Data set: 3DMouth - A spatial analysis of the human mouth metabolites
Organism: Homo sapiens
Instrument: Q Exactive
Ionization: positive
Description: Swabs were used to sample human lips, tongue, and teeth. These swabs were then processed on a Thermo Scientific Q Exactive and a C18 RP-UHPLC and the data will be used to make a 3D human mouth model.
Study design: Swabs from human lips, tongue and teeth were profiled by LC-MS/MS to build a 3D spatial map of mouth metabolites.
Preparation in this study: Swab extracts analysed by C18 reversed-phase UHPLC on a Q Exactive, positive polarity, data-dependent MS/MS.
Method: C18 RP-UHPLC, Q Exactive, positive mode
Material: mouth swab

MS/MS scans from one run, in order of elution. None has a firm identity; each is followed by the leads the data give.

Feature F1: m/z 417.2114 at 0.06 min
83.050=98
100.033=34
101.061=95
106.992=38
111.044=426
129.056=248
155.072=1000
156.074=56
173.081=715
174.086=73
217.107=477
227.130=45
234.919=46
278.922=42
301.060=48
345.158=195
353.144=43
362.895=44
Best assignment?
C20H33O9+; most likely C20H32O9 as [M+H]+. No structure assigned. (p = 0.72).
Candidates for C20H32O9 [M+H]+, with the chance of each: O=C1CCCCC(=O)OCCOCCOC(=O)CCCCC(=O)OCCCCO1 (in silico): 12%; CC1CCOC(=O)CCCCC(=O)OCCOCCOC(=O)CCCCC(=O)O1 (in silico): 3%; something else: 85%
Peak formulas, by exact mass: 83.050: C5H7O+; 101.061: C5H9O2+; 111.044: C6H7O2+; 129.056: C6H9O3+; 217.107: C10H17O5+; 227.130: C12H19O4+; 345.158: C16H25O8+

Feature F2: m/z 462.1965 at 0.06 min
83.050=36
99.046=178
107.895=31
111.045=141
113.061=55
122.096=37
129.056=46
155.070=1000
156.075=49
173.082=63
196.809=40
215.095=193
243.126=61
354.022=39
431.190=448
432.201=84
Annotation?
Tentative formulas, best first: C20H32NO11+ 0.30. By mass alone: 99.046 C5H7O2+.

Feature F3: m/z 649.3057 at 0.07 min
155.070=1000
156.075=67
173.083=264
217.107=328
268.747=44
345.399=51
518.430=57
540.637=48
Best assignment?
Tentative formulas, best first: C28H50NaO15+ 0.25.

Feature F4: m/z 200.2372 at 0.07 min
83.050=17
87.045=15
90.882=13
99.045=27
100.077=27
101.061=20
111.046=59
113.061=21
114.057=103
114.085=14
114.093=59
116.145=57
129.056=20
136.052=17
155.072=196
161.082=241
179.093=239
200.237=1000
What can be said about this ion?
Ion formula probably C13H30N+. This scan alone may not settle the call.

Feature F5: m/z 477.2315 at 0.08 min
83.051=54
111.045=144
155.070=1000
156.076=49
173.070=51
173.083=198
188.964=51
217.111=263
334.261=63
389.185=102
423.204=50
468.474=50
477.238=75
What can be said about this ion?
C22H37O11+; most likely C22H36O11 as [M+H]+. No structure assigned. (p = 0.76).
Candidates for C22H36O11 [M+H]+, with the chance of each: O=C1CCCCC(=O)OCCOCCOC(=O)CCCCC(=O)OCCOCCOCCO1 (in silico): 20%; something else: 80%
Peak formulas, by exact mass: 83.051: C5H7O+; 111.045: C6H7O2+; 389.185: C18H29O9+; 423.204: C22H31O8+; 477.238: precursor

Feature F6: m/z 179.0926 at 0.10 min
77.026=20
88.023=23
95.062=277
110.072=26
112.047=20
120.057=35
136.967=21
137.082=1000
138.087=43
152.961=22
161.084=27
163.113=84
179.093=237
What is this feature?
C8H11N4O+; most likely C8H10N4O as [M+H]+. No structure assigned. (p = 0.90).
Peak formulas, by exact mass: 95.062: C5H7N2+; 137.082: C6H9N4+; 179.093: precursor

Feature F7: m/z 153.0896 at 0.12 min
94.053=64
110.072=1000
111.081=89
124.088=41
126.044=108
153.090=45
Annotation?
C9H13O2+; most likely C9H12O2 as [M+H]+. No structure assigned. (p = 0.71).
Candidates for C9H12O2 [M+H]+, with the chance of each: 3,5-Dimethoxytoluene, COc1cc(C)cc(OC)c1: 18%; Trimethylhydroquinone, Cc1cc(O)c(C)c(C)c1O: 7%; 4-methyl-2-propylcyclopent-4-ene-1,3-dione, CCCC1C(=O)C=C(C)C1=O: 7%; 1-(5-methoxycyclohexa-1,4-dien-1-yl)ethanone, COC1=CCC=C(C(C)=O)C1: 5%; something else: 63%
Peak formulas, by exact mass: 111.081: C7H11O+; 153.090: precursor

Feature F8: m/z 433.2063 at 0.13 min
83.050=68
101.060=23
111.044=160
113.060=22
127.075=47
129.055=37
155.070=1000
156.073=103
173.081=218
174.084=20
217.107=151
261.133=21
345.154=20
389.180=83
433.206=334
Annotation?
Tentatively 1,4,7,14,17,20-hexaoxacyclohexacosane-8,13,21,26-tetrone, O=C1CCCCC(=O)OCCOCCOC(=O)CCCCC(=O)OCCOCCO1 (C20H32O10, [M+H]+). Class: Carboxylic acids and derivatives. (p = 0.67).
Candidates for C20H32O10 [M+H]+, with the chance of each: 1,4,7,14,17,20-hexaoxacyclohexacosane-8,13,21,26-tetrone, O=C1CCCCC(=O)OCCOCCOC(=O)CCCCC(=O)OCCOCCO1: 67%; something else: 33%
Peak formulas, by exact mass: 83.050: C5H7O+; 111.044: C6H7O2+; 127.075: C7H11O2+; 217.107: C10H17O5+; 389.180: C18H29O9+; 433.206: precursor

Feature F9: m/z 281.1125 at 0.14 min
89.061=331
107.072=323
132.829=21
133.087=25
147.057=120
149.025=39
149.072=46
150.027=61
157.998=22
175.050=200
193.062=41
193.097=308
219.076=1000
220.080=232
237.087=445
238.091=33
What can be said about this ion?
Tentative formulas, best first: C13H17N2O5+ 0.69. Top candidate: [M+H]+ of C13H16N2O5. If C13H17N2O5+: fragments: 237.087 C11H13N2O4+, 219.076 C11H11N2O3+, 193.097 C10H13N2O2+, 193.062 C9H9N2O3+, 175.050 C9H7N2O2+, 149.072 C8H9N2O+, 147.057 C8H7N2O+, 107.072 C4H11O3+, 89.061 C4H9O2+.

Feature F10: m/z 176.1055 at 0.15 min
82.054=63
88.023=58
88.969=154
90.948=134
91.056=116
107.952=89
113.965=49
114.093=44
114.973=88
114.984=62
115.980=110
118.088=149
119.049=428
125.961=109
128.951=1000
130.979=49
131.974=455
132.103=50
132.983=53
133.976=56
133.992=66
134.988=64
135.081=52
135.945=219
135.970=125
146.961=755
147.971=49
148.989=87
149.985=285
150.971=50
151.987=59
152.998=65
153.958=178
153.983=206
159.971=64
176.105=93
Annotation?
Ion formula probably C11H14NO+. This scan alone may not settle the call. Much of the strong signal is not assigned to this ion.

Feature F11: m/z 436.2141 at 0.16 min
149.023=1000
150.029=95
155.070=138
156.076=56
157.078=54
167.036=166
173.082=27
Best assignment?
Reads as magnesium adduct ion (MgC16H34N3O9+). This scan alone may not settle the call. (p = 0.73)

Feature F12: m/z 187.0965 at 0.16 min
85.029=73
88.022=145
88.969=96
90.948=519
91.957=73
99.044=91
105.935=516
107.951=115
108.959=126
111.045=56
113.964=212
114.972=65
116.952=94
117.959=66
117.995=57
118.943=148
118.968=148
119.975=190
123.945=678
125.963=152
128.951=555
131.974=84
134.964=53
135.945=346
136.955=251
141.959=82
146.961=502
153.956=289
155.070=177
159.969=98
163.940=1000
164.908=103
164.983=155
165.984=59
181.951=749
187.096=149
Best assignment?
Reads as inorganic or metal-containing ion. (p = 0.80)

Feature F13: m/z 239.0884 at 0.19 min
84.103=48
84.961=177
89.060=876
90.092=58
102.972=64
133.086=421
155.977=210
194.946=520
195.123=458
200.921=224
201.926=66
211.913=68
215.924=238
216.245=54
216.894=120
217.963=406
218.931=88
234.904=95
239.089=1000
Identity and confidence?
Ion formula probably C10H16NaO5+. Another ion of the same compound would help confirm this. Much of the strong signal is not assigned to this ion.

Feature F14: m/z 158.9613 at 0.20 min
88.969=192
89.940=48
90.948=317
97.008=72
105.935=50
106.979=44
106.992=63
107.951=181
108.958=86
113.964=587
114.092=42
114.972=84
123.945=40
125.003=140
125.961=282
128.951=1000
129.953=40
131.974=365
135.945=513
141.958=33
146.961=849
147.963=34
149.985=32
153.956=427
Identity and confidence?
Reads as inorganic or metal-containing ion. (p = 0.80)

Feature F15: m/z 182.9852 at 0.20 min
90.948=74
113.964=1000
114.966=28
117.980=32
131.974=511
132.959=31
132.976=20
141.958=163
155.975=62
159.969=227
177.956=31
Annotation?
Reads as inorganic or metal-containing ion. (p = 0.80)

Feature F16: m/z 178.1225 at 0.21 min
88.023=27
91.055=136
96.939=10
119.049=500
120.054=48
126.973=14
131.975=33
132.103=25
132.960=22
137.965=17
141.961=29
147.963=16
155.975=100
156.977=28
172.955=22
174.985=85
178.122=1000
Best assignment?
Ion formula C11H16NO+; adduct and structure open. This scan alone may not settle the call. (p = 0.98).
Peak formulas, by exact mass: 91.055: C7H7+; 119.049: C8H7O+; 178.122: precursor
